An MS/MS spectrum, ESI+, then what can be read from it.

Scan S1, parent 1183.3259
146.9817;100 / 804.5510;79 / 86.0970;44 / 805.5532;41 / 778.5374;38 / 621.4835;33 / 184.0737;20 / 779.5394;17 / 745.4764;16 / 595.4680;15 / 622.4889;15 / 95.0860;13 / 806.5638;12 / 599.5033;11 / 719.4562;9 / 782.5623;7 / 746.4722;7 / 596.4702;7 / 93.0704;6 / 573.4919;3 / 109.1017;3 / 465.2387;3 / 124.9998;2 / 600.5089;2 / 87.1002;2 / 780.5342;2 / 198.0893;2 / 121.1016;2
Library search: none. No confident formula. By mass alone: 95.0860 C7H11+, 93.0704 C7H9+, 86.0970 C5H12N+. Eluted at 740 s.

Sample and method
Organism: Homo sapiens
Mass spectrometer: Q-Exactive MS
Study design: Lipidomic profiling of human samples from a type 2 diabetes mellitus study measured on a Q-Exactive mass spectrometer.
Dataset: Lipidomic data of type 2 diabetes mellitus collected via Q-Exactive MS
Tags: metabolomics
Repository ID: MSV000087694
